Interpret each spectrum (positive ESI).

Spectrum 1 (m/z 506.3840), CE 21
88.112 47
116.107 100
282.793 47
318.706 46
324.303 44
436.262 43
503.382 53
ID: Best ion formula, uncertain: C30H52NO5+. Estimated probability 0.85. tR 1144 s.
Peaks:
116.107: C6H14NO+
88.112: C5H14N+

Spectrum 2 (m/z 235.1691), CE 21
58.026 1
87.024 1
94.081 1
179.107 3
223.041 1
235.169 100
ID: Best ion formula, uncertain: C15H23O2+. tR 1145 s.

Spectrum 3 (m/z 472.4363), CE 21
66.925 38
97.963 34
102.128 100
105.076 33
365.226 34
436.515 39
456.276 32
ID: Best ion formula, uncertain: C28H58NO4+. A better scan would help confirm this. Much of the strong signal is not assigned to this ion. tR 1145 s.

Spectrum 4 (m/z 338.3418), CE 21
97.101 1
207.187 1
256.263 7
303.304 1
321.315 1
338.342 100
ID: Ion C22H44NO+, likely [M+H]+ of C22H43NO; structure open. Estimated probability 0.89. tR 1145 s.
Peaks:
338.342: C22H44NO+ precursor
321.315: C22H41O+ (NH3 lost)
303.304: C22H39+ (H2O + NH3 lost)
256.263: C16H34NO+ (C6H10 lost)
97.101: C7H13+

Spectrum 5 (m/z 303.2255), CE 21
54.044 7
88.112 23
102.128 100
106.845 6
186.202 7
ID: Formula: undetermined. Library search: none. tR 1146 s.

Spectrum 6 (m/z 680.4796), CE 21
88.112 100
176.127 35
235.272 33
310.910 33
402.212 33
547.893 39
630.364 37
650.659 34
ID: Composition C42H67NO4P+; not identified further. Another ion of the same compound would help confirm this. Much of the strong signal is not assigned to this ion. tR 1146 s.

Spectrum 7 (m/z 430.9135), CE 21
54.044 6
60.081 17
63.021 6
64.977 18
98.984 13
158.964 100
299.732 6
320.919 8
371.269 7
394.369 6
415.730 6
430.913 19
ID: Likely inorganic or metal-containing ion. A better scan would help confirm this. Estimated probability 0.78. The spectrum may be mixed. tR 1147 s.

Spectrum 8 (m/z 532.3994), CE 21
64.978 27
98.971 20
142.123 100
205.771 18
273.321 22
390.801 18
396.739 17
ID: Best ion formula, uncertain: C32H54NO5+. A better scan would help confirm this. Much of the strong signal is not assigned to this ion. The spectrum may be mixed. tR 1147 s.

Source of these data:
Species: Homo sapiens; human cytomegalovirus
MS platform: Thermo Orbitrap Exploris 240
Study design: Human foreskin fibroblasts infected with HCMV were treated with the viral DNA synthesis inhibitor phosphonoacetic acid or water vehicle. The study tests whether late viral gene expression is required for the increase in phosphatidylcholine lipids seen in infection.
Material: cultured primary fibroblast cells
Treatment: HCMV infection with vehicle (water)
Method: positive mode, reversed phase C18
Strain: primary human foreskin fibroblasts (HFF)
Time: 72 hours post infection
Dataset: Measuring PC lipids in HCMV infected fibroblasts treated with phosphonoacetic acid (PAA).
